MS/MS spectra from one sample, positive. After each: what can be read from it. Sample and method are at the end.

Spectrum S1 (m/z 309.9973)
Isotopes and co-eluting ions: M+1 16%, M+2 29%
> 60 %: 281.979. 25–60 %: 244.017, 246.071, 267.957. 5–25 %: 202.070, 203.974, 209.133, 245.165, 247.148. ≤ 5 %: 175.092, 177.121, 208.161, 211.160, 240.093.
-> Reads as inorganic or metal-containing ion. This scan alone may not settle the call. Estimated probability 0.78. Elutes at 311 s. CE 35.

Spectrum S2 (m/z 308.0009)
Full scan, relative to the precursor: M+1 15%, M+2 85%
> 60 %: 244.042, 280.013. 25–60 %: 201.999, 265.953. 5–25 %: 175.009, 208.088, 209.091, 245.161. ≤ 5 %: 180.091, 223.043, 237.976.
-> Reads as inorganic or metal-containing ion. This scan alone may not settle the call. Estimated probability 0.78. Elutes at 331 s. CE 35.

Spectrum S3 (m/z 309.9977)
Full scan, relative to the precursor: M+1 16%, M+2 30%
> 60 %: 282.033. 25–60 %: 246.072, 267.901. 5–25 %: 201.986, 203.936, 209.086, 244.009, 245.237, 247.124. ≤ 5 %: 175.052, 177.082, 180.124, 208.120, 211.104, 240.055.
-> Reads as inorganic or metal-containing ion. This scan alone may not settle the call. Estimated probability 0.78. Elutes at 331 s. CE 35.

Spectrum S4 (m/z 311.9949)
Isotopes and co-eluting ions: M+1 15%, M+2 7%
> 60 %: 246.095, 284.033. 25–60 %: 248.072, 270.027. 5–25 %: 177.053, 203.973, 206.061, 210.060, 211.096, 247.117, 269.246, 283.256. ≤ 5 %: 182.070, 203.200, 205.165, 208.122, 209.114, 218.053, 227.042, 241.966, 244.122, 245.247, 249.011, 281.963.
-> Reads as metal adduct ion. This scan alone may not settle the call. Estimated probability 0.69. Elutes at 344 s. CE 35.

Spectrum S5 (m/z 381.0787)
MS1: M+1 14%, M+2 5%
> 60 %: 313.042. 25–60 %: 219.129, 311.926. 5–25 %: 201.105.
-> Reads as inorganic or metal-containing ion. This scan alone may not settle the call. Estimated probability 0.78. Elutes at 392 s. CE 35.

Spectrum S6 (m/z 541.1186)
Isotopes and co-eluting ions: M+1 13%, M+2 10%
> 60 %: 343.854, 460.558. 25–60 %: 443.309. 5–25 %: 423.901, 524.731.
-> Reads as inorganic or metal-containing ion. Estimated probability 0.65. Elutes at 413 s. CE 35.

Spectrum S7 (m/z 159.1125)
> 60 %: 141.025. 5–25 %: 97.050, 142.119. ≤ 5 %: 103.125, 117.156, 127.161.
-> Composition C7H15N2O2+; not identified further. This scan alone may not settle the call. Much of the strong signal is not assigned to this ion. Elutes at 426 s. CE 35.

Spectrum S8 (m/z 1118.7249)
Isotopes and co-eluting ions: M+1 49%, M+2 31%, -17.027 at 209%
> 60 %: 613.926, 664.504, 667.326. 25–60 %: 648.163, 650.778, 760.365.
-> Ion formula probably C60H96N9O11+. Another ion of the same compound would help confirm this. Estimated probability 0.80. Elutes at 431 s. CE 35.

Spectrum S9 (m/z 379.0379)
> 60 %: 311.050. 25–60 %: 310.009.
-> Reads as inorganic or metal-containing ion. This scan alone may not settle the call. Estimated probability 0.78. Elutes at 433 s. CE 35.

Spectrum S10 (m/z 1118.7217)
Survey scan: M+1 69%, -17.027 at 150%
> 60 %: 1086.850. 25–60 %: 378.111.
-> Ion formula probably C60H96N9O11+. Another ion of the same compound would help confirm this. Much of the strong signal is not assigned to this ion. Elutes at 435 s. CE 35.

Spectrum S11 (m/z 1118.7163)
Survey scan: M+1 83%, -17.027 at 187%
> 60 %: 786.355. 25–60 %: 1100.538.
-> Ion formula probably C60H96N9O11+. Another ion of the same compound would help confirm this. Much of the strong signal is not assigned to this ion. Elutes at 438 s. CE 35.

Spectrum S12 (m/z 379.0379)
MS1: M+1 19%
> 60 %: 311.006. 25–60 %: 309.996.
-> Reads as inorganic or metal-containing ion. This scan alone may not settle the call. Estimated probability 0.78. Elutes at 447 s. CE 35.

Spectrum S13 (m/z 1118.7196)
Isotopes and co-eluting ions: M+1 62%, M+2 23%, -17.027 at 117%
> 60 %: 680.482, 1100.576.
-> Tentatively Aureobasidin A, CCC(C)C1NC(=O)C2CCCN2C(=O)C(Cc2ccccc2)N(C)C(=O)C(Cc2ccccc2)NC(=O)C(C(C)C)N(C)C(=O)C(C(C)CC)OC(=O)C(C(C)(C)O)N(C)C(=O)C(CC(C)C)NC(=O)C(C(C)C)N(C)C1=O or a related isomer (C60H92N8O11, [M+NH4]+). Another ion of the same compound would help confirm this. Estimated probability 0.52. Elutes at 448 s. CE 35.

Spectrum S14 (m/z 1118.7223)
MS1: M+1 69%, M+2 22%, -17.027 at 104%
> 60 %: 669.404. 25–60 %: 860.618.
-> Ion formula probably C60H96N9O11+. Another ion of the same compound would help confirm this. Estimated probability 0.78. Elutes at 450 s. CE 35.

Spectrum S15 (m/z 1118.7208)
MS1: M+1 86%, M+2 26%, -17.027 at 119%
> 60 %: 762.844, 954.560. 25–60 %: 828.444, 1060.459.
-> Tentatively Aureobasidin A, CCC(C)C1NC(=O)C2CCCN2C(=O)C(Cc2ccccc2)N(C)C(=O)C(Cc2ccccc2)NC(=O)C(C(C)C)N(C)C(=O)C(C(C)CC)OC(=O)C(C(C)(C)O)N(C)C(=O)C(CC(C)C)NC(=O)C(C(C)C)N(C)C1=O or a related isomer (C60H92N8O11, [M+NH4]+). Another ion of the same compound would help confirm this. Estimated probability 0.52. Elutes at 452 s. CE 35.

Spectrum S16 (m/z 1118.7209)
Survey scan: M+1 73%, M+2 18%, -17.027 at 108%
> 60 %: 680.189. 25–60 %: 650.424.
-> Ion formula probably C60H96N9O11+. Another ion of the same compound would help confirm this. Much of the strong signal is not assigned to this ion. Elutes at 454 s. CE 35.

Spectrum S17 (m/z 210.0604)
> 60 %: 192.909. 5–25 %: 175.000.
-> Reads as inorganic or metal-containing ion. This scan alone may not settle the call. Estimated probability 0.78. Elutes at 470 s. CE 35.

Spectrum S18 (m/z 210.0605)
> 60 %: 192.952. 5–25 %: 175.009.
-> Reads as inorganic or metal-containing ion. This scan alone may not settle the call. Estimated probability 0.78. Elutes at 472 s. CE 35.

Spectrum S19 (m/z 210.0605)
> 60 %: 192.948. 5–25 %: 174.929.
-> Reads as inorganic or metal-containing ion. This scan alone may not settle the call. Estimated probability 0.78. Elutes at 474 s. CE 35.

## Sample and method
Organism listed for the study: Brassica oleracea var. capitata
Acquired on: LTQ-FT (Thermo Fisher Scientific)
Run details: cultivar: Satsuki Jouou; tissue: leaf; organism: Brassica oleracea var. capitata
Study: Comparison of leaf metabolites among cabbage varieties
